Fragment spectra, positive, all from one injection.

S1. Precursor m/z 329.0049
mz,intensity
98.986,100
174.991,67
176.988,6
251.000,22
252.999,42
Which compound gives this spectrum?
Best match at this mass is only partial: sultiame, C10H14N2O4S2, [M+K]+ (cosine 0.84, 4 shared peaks). Formula: undetermined. Observed at 0.1 min.

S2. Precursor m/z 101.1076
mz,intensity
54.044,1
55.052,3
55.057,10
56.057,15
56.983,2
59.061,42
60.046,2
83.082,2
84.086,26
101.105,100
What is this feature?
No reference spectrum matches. Formula: undetermined. Losses from the precursor: C3H6 to 59.061. By mass alone: 59.061 C2H7N2+. Observed at 0.1 min.

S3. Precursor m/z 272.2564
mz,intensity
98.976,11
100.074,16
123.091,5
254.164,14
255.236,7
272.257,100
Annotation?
Tentative composition C16H34NO2+. Observed at 1.0 min.

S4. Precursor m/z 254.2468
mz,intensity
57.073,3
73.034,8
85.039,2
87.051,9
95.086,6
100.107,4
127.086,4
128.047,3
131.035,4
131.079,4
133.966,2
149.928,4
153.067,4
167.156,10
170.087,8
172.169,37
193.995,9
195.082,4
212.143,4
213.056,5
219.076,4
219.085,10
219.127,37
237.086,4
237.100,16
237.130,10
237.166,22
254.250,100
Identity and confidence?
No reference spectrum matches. Formula: undetermined. By mass alone: 95.086 C7H11+. Observed at 1.4 min.

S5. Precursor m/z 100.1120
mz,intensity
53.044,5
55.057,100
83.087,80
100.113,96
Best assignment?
The ion is C6H14N+. Observed at 2.2 min.

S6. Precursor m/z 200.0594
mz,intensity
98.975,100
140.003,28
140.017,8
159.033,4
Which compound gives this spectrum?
Probably not a sample metabolite as such: calcium adduct ion, CaC7H14NO3+. Observed at 2.5 min.

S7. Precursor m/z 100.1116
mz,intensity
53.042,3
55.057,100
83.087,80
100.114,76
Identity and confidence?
The ion is C6H14N+. Observed at 2.9 min.

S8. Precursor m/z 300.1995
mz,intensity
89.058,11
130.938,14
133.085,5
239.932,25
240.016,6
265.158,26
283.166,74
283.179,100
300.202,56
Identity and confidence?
The ion is C12H30NO7+. A better scan would help confirm this. Much of the strong signal is not assigned to this ion. Observed at 2.9 min.

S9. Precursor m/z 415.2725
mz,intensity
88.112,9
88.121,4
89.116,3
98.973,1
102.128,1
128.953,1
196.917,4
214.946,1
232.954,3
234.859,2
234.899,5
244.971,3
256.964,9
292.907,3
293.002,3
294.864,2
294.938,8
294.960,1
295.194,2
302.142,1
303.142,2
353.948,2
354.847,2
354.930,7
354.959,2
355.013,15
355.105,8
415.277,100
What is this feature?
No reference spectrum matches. Formula: undetermined. By mass alone: 102.128 C6H16N+, 88.112 C5H14N+. Observed at 3.7 min.

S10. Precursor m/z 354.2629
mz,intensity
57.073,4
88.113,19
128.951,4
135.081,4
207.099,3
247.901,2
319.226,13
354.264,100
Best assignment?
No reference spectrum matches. Candidate ion formulas, none certain: C20H36NO4+ (58% of fragment height). Losses from the precursor: H2O + NH3 to 319.226. By mass alone: 88.113 C5H14N+. Observed at 4.8 min.

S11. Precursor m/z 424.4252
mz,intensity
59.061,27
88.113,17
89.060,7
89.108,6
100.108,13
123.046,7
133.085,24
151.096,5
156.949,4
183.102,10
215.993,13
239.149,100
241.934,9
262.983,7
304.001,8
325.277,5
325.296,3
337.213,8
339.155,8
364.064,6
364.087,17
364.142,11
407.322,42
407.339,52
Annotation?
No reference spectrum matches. Formula: undetermined. By mass alone: 89.108 C4H13N2+, 89.060 C4H9O2+, 88.113 C5H14N+, 59.061 C2H7N2+. Observed at 5.1 min.

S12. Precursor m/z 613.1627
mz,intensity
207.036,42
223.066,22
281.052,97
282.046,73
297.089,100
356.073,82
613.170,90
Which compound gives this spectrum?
Likely siloxane background ion. Observed at 5.3 min.

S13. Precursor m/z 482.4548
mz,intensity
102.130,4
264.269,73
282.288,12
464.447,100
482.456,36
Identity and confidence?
Peaks explained: 464.447 C30H58NO2+, 264.269 C18H34N+. A weak lead: Cer 30:1;O2, C30H59NO3, [M+H]+. Observed at 5.4 min.

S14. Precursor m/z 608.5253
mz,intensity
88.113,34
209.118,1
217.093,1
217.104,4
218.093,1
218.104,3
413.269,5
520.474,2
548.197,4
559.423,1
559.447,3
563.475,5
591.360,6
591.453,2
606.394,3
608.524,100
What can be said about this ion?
Tentative composition C37H70NO5+. Observed at 6.0 min.

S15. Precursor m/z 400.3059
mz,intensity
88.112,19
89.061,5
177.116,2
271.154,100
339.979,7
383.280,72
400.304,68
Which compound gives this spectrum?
Tentatively Triton X-45(n=4), CC(C)(C)CC(C)(C)c1ccc(OCCOCCOCCOCCO)cc1 or a related isomer (C22H38O5, [M+NH4]+). Class: Benzene and substituted derivatives. Observed at 6.4 min.
Possible structures for C22H38O5 [M+NH4]+ (probability): Triton X-45(n=4), CC(C)(C)CC(C)(C)c1ccc(OCCOCCOCCOCCO)cc1: 0.38; other: 0.62

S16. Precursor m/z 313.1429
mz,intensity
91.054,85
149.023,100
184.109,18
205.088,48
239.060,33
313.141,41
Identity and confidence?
Assigned ions: 149.023 C8H5O3+, 91.054 C7H7+. Likely Benzyl butyl phthalate, CCCCOC(=O)c1ccccc1C(=O)OCc1ccccc1 or a close isomer (C19H20O4, [M+H]+). Class: Benzene and substituted derivatives. Observed at 6.5 min.
Possible structures for C19H20O4 [M+H]+ (probability): Benzyl butyl phthalate, CCCCOC(=O)c1ccccc1C(=O)OCc1ccccc1: 0.44; other: 0.56

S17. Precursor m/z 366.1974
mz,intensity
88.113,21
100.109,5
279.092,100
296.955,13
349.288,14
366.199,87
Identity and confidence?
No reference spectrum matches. Candidate ion formulas, none certain: C24H29ClN+ (60% of fragment height). By mass alone: 88.113 C5H14N+. Observed at 6.7 min.

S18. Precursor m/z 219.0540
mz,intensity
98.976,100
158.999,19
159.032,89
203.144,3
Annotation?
Likely metal adduct ion. Observed at 7.0 min.

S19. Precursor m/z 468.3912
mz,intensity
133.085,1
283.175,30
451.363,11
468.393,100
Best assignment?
Fragment formulas: 451.363 C24H51O7+, 283.175 C12H27O7+. Tentatively Hexaethylene glycol monododecyl ether, CCCCCCCCCCCCOCCOCCOCCOCCOCCOCCO or a related isomer (C24H50O7, [M+NH4]+). Class: Organooxygen compounds. Observed at 7.0 min.
Possible structures for C24H50O7 [M+NH4]+ (probability): Hexaethylene glycol monododecyl ether, CCCCCCCCCCCCOCCOCCOCCOCCOCCOCCO: 0.27; CCCCCCCCCCC(C)OCCOCCOCCOCCOCCOCCO (in silico): 0.04; CCCCCCCC(CCCC)OCCOCCOCCOCCOCCOCCO: 0.03; other: 0.66

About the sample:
Run type: standard
Material: lipid standards
Method: QTOF positive mode
Dataset: Metabolomics Workbench ST000777 - GNPS - Metabolic Adaptations to Chronic and Acute Exercise in Overweight Adults (ATX-Study) preliminary data
